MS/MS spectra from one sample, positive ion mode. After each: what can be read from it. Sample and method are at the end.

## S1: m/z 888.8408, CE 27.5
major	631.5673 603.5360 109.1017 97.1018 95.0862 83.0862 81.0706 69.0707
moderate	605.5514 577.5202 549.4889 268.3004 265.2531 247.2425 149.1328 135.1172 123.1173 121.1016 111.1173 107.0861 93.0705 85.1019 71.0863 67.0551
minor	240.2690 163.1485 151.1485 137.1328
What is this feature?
Best ion formula, uncertain: C57H110NO5+. It comes off at 1417 s.
Peak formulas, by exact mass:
  m/z 631.5673 C41H75O4+
  m/z 603.5360 C39H71O4+
  m/z 577.5202 C37H69O4+
  m/z 549.4889 C35H65O4+
  m/z 268.3004 C18H38N+
  m/z 265.2531 C18H33O+
  m/z 247.2425 C18H31+
  m/z 240.2690 C16H34N+
  m/z 163.1485 C12H19+
  m/z 151.1485 C11H19+
  m/z 111.1173 C8H15+
  m/z 109.1017 C8H13+
  m/z 107.0861 C8H11+
  m/z 97.1018 C7H13+
  m/z 95.0862 C7H11+
  m/z 93.0705 C7H9+
  m/z 85.1019 C6H13+
  m/z 83.0862 C6H11+
  m/z 81.0706 C6H9+
  m/z 71.0863 C5H11+
  m/z 69.0707 C5H9+
  m/z 67.0551 C5H7+

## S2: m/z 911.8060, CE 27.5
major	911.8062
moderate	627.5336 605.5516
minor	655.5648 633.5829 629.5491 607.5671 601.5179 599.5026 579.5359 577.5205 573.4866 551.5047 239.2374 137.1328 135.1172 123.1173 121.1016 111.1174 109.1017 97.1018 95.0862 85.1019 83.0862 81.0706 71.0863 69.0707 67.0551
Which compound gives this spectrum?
Likely formula C57H108O6 ([M+Na]+, ion C57H108NaO6+). Class: Glycerolipids. (p = 0.73). It comes off at 1422 s.
Peak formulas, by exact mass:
  m/z 911.8062 precursor
  m/z 627.5336 C39H72NaO4+
  m/z 607.5671 C37H76NaO4+
  m/z 601.5179 C37H70NaO4+
  m/z 599.5026 C37H68NaO4+
  m/z 573.4866 C35H66NaO4+
  m/z 239.2374 C16H31O+
  m/z 111.1174 C8H15+
  m/z 109.1017 C8H13+
  m/z 97.1018 C7H13+
  m/z 95.0862 C7H11+
  m/z 85.1019 C6H13+
  m/z 83.0862 C6H11+
  m/z 81.0706 C6H9+
  m/z 71.0863 C5H11+
  m/z 69.0707 C5H9+
  m/z 67.0551 C5H7+

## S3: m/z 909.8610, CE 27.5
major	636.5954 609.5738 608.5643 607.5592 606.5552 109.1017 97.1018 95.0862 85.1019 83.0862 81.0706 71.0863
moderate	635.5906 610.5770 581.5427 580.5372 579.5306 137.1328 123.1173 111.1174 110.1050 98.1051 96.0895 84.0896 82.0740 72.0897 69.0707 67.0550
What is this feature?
Best ion formula, uncertain: C56H113N2O6+. Another ion of the same compound would help confirm this. (p = 0.89). It comes off at 1425 s.
Peak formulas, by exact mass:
  m/z 636.5954 C40H78NO4+
  m/z 608.5643 C38H74NO4+
  m/z 111.1174 C8H15+
  m/z 109.1017 C8H13+
  m/z 97.1018 C7H13+
  m/z 95.0862 C7H11+
  m/z 85.1019 C6H13+
  m/z 83.0862 C6H11+
  m/z 81.0706 C6H9+
  m/z 71.0863 C5H11+
  m/z 69.0707 C5H9+
  m/z 67.0550 C5H7+

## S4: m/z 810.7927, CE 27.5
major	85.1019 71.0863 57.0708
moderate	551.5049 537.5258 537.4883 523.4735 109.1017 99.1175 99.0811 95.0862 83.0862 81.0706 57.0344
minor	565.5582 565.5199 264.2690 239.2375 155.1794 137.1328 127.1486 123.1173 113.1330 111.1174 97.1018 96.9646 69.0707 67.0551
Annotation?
Likely formula C51H100O5 ([M+NH4]+, ion C51H104NO5+). Class: Glycerolipids. (p = 0.89). It comes off at 1429 s.
Peak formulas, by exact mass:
  m/z 565.5582 C37H73O3+
  m/z 537.5258 C35H69O3+
  m/z 239.2375 C16H31O+
  m/z 127.1486 C9H19+
  m/z 113.1330 C8H17+
  m/z 109.1017 C8H13+
  m/z 99.1175 C7H15+
  m/z 99.0811 C6H11O+
  m/z 97.1018 C7H13+
  m/z 95.0862 C7H11+
  m/z 85.1019 C6H13+
  m/z 83.0862 C6H11+
  m/z 81.0706 C6H9+
  m/z 71.0863 C5H11+
  m/z 69.0707 C5H9+
  m/z 67.0551 C5H7+
  m/z 57.0708 C4H9+
  m/z 57.0344 C3H5O+

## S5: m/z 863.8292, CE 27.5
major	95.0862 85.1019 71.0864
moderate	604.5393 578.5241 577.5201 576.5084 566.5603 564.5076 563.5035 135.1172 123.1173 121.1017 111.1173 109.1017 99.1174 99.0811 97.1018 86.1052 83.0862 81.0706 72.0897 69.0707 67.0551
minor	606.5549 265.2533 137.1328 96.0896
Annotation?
Best ion formula, uncertain: C55H108NO5+. It comes off at 1421 s.

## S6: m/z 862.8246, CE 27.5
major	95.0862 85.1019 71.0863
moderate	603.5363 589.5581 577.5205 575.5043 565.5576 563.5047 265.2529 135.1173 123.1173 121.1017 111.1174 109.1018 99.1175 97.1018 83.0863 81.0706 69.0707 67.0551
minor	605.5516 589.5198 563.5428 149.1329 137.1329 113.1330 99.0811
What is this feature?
Best ion formula, uncertain: C55H108NO5+. It comes off at 1420 s.
Peak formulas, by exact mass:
  m/z 605.5516 C39H73O4+
  m/z 589.5581 C39H73O3+
  m/z 577.5205 C37H69O4+
  m/z 565.5576 C37H73O3+
  m/z 563.5428 C37H71O3+
  m/z 563.5047 C36H67O4+
  m/z 113.1330 C8H17+
  m/z 111.1174 C8H15+
  m/z 109.1018 C8H13+
  m/z 99.1175 C7H15+
  m/z 99.0811 C6H11O+
  m/z 97.1018 C7H13+
  m/z 95.0862 C7H11+
  m/z 85.1019 C6H13+
  m/z 83.0863 C6H11+
  m/z 81.0706 C6H9+
  m/z 71.0863 C5H11+
  m/z 69.0707 C5H9+
  m/z 67.0551 C5H7+

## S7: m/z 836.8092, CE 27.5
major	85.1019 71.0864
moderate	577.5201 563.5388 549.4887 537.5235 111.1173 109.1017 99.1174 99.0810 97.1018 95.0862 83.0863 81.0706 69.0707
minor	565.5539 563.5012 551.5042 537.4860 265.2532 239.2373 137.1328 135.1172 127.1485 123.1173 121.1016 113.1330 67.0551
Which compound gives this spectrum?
Likely formula C53H102O5 ([M+NH4]+, ion C53H106NO5+). (p = 0.87). It comes off at 1419 s.
Peak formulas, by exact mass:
  m/z 265.2532 C18H33O+
  m/z 127.1485 C9H19+
  m/z 113.1330 C8H17+
  m/z 111.1173 C8H15+
  m/z 109.1017 C8H13+
  m/z 99.1174 C7H15+
  m/z 99.0810 C6H11O+
  m/z 97.1018 C7H13+
  m/z 95.0862 C7H11+
  m/z 85.1019 C6H13+
  m/z 83.0863 C6H11+
  m/z 81.0706 C6H9+
  m/z 71.0864 C5H11+
  m/z 69.0707 C5H9+
  m/z 67.0551 C5H7+

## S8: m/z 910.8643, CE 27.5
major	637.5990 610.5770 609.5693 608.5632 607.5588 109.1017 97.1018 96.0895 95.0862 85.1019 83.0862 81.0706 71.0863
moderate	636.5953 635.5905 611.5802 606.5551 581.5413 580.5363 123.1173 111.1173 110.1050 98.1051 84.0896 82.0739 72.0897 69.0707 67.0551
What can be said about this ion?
Small ions: 111.1173 C8H15+, 109.1017 C8H13+, 97.1018 C7H13+, 95.0862 C7H11+, 85.1019 C6H13+, 83.0862 C6H11+, 81.0706 C6H9+, 71.0863 C5H11+, 69.0707 C5H9+, 67.0551 C5H7+. No confident formula. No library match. It comes off at 1425 s.

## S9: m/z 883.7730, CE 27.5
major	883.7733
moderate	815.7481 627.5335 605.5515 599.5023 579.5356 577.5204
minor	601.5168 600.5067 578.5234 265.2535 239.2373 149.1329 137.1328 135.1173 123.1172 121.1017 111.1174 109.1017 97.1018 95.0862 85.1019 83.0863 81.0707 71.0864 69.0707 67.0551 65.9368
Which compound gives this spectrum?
Likely formula C55H104O6 ([M+Na]+, ion C55H104NaO6+). Class: Glycerolipids. A better scan would help confirm this. (p = 0.88). It comes off at 1415 s.
Peak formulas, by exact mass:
  m/z 883.7733 precursor
  m/z 815.7481 C51H100NaO5+ (C4H4O lost)
  m/z 627.5335 C39H72NaO4+
  m/z 599.5023 C37H68NaO4+
  m/z 579.5356 C35H72NaO4+
  m/z 265.2535 C18H33O+
  m/z 239.2373 C16H31O+
  m/z 111.1174 C8H15+
  m/z 109.1017 C8H13+
  m/z 97.1018 C7H13+
  m/z 95.0862 C7H11+
  m/z 85.1019 C6H13+
  m/z 83.0863 C6H11+
  m/z 81.0707 C6H9+
  m/z 71.0864 C5H11+
  m/z 69.0707 C5H9+
  m/z 67.0551 C5H7+

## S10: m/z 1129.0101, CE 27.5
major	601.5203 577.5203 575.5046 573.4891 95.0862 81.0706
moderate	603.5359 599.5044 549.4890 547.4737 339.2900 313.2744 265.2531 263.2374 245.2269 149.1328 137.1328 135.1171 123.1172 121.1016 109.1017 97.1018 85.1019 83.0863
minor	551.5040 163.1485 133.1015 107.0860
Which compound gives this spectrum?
Small ions: 163.1485 C12H19+, 133.1015 C10H13+, 109.1017 C8H13+, 107.0860 C8H11+, 97.1018 C7H13+, 95.0862 C7H11+, 85.1019 C6H13+, 83.0863 C6H11+, 81.0706 C6H9+. No confident formula. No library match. It comes off at 1431 s.

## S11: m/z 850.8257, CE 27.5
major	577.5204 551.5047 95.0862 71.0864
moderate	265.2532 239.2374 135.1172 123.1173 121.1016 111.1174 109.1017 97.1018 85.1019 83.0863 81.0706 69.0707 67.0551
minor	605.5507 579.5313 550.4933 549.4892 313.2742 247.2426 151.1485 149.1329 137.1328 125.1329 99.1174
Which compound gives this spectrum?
Best ion formula, uncertain: C54H108NO5+. (p = 0.80) The spectrum may be mixed. It comes off at 1415 s.
Peak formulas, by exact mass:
  m/z 551.5047 C35H67O4+
  m/z 265.2532 C18H33O+
  m/z 247.2426 C18H31+
  m/z 239.2374 C16H31O+
  m/z 151.1485 C11H19+
  m/z 125.1329 C9H17+
  m/z 111.1174 C8H15+
  m/z 109.1017 C8H13+
  m/z 99.1174 C7H15+
  m/z 97.1018 C7H13+
  m/z 95.0862 C7H11+
  m/z 85.1019 C6H13+
  m/z 83.0863 C6H11+
  m/z 81.0706 C6H9+
  m/z 71.0864 C5H11+
  m/z 69.0707 C5H9+
  m/z 67.0551 C5H7+

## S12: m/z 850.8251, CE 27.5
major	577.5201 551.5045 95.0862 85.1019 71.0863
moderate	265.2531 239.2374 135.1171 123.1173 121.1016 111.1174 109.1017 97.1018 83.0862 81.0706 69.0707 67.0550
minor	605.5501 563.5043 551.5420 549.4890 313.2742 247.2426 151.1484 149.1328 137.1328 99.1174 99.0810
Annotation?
Best ion formula, uncertain: C54H108NO5+. (p = 0.80) The spectrum may be mixed. It comes off at 1425 s.
Peak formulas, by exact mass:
  m/z 551.5420 C36H71O3+
  m/z 551.5045 C35H67O4+
  m/z 265.2531 C18H33O+
  m/z 247.2426 C18H31+
  m/z 239.2374 C16H31O+
  m/z 151.1484 C11H19+
  m/z 111.1174 C8H15+
  m/z 109.1017 C8H13+
  m/z 99.1174 C7H15+
  m/z 99.0810 C6H11O+
  m/z 97.1018 C7H13+
  m/z 95.0862 C7H11+
  m/z 85.1019 C6H13+
  m/z 83.0862 C6H11+
  m/z 81.0706 C6H9+
  m/z 71.0863 C5H11+
  m/z 69.0707 C5H9+
  m/z 67.0550 C5H7+

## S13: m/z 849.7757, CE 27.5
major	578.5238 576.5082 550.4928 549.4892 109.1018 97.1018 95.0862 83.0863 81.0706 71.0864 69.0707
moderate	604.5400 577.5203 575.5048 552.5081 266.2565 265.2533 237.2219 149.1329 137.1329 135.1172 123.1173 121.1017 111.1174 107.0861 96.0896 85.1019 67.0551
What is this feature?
The ion is C53H102NO6+. Class: Glycerolipids. What was isolated is the M+1 isotope of that ion. (p = 0.98). It comes off at 1420 s.

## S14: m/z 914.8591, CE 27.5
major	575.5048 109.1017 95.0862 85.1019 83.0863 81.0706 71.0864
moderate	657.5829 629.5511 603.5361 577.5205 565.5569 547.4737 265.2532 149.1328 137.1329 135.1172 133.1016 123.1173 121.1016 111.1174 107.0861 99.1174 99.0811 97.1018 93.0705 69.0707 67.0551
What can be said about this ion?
Likely formula C59H108O5 ([M+NH4]+, ion C59H112NO5+). Class: Glycerolipids. A better scan would help confirm this. (p = 0.83). It comes off at 1418 s.
Peak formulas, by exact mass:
  m/z 657.5829 C43H77O4+
  m/z 603.5361 C39H71O4+
  m/z 577.5205 C37H69O4+
  m/z 575.5048 C37H67O4+
  m/z 565.5569 C37H73O3+
  m/z 547.4737 C35H63O4+
  m/z 265.2532 C18H33O+
  m/z 133.1016 C10H13+
  m/z 111.1174 C8H15+
  m/z 109.1017 C8H13+
  m/z 107.0861 C8H11+
  m/z 99.1174 C7H15+
  m/z 99.0811 C6H11O+
  m/z 97.1018 C7H13+
  m/z 95.0862 C7H11+
  m/z 93.0705 C7H9+
  m/z 85.1019 C6H13+
  m/z 83.0863 C6H11+
  m/z 81.0706 C6H9+
  m/z 71.0864 C5H11+
  m/z 69.0707 C5H9+
  m/z 67.0551 C5H7+

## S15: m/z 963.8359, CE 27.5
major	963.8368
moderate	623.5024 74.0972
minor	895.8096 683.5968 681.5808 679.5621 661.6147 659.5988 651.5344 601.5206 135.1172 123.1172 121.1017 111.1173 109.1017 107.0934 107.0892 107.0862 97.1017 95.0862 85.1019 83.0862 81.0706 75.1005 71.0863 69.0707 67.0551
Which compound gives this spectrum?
The ion is C61H112NaO6+. Class: Glycerolipids. (p = 0.94). It comes off at 1428 s.
Peak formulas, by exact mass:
  m/z 963.8368 precursor
  m/z 683.5968 C43H80NaO4+
  m/z 681.5808 C43H78NaO4+
  m/z 651.5344 C41H72NaO4+
  m/z 623.5024 C39H68NaO4+
  m/z 111.1173 C8H15+
  m/z 109.1017 C8H13+
  m/z 97.1017 C7H13+
  m/z 95.0862 C7H11+
  m/z 85.1019 C6H13+
  m/z 83.0862 C6H11+
  m/z 81.0706 C6H9+
  m/z 71.0863 C5H11+
  m/z 69.0707 C5H9+
  m/z 67.0551 C5H7+

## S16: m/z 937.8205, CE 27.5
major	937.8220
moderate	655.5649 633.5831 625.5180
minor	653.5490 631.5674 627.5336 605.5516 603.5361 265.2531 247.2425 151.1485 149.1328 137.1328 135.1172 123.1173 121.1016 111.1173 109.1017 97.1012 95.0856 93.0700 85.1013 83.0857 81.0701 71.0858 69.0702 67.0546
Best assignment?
Likely formula C59H110O6 ([M+Na]+, ion C59H110NaO6+). Class: Glycerolipids. (p = 0.87). It comes off at 1421 s.
Peak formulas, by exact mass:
  m/z 937.8220 precursor
  m/z 655.5649 C41H76NaO4+
  m/z 627.5336 C39H72NaO4+
  m/z 625.5180 C39H70NaO4+
  m/z 265.2531 C18H33O+
  m/z 247.2425 C18H31+
  m/z 111.1173 C8H15+
  m/z 109.1017 C8H13+
  m/z 97.1012 C7H13+
  m/z 95.0856 C7H11+
  m/z 85.1013 C6H13+
  m/z 83.0857 C6H11+
  m/z 81.0701 C6H9+
  m/z 71.0858 C5H11+
  m/z 69.0702 C5H9+
  m/z 67.0546 C5H7+

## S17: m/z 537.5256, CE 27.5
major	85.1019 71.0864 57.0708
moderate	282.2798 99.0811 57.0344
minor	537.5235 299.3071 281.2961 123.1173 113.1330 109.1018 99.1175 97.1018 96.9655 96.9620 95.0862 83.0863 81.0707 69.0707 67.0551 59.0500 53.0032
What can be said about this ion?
Best ion formula, uncertain: C35H69O3+. (p = 0.60). It comes off at 1420 s.
Peak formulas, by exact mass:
  m/z 537.5235 precursor
  m/z 109.1018 C8H13+
  m/z 99.1175 C7H15+
  m/z 99.0811 C6H11O+
  m/z 95.0862 C7H11+
  m/z 85.1019 C6H13+
  m/z 83.0863 C6H11+
  m/z 81.0707 C6H9+
  m/z 71.0864 C5H11+
  m/z 69.0707 C5H9+
  m/z 57.0708 C4H9+
  m/z 57.0344 C3H5O+

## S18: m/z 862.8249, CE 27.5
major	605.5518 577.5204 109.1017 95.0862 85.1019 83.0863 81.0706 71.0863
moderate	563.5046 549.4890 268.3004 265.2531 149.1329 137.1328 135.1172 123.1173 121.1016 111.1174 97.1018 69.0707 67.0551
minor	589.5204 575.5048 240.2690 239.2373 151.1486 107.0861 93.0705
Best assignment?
Best ion formula, uncertain: C55H108NO5+. It comes off at 1430 s.
Peak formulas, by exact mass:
  m/z 605.5518 C39H73O4+
  m/z 577.5204 C37H69O4+
  m/z 563.5046 C36H67O4+
  m/z 549.4890 C35H65O4+
  m/z 268.3004 C18H38N+
  m/z 265.2531 C18H33O+
  m/z 240.2690 C16H34N+
  m/z 239.2373 C16H31O+
  m/z 151.1486 C11H19+
  m/z 111.1174 C8H15+
  m/z 109.1017 C8H13+
  m/z 107.0861 C8H11+
  m/z 97.1018 C7H13+
  m/z 95.0862 C7H11+
  m/z 93.0705 C7H9+
  m/z 85.1019 C6H13+
  m/z 83.0863 C6H11+
  m/z 81.0706 C6H9+
  m/z 71.0863 C5H11+
  m/z 69.0707 C5H9+
  m/z 67.0551 C5H7+

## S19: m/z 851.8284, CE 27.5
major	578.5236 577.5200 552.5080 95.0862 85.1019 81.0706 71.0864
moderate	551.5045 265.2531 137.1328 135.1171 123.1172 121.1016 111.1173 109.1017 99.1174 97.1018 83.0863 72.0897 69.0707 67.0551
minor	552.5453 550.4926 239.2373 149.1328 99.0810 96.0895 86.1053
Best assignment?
Best ion formula, uncertain: C54H108NO5+. The spectrum may be mixed. It comes off at 1426 s.

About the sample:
Species: Homo sapiens
Mass spectrometer: Thermo Q Exactive Orbitrap
Preparation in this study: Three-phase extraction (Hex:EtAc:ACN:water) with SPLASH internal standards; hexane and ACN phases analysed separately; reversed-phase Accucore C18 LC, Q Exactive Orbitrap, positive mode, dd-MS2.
Clinical group: healthy
Extract: hexane phase (neutral lipids)
Material: adipose tissue
Sample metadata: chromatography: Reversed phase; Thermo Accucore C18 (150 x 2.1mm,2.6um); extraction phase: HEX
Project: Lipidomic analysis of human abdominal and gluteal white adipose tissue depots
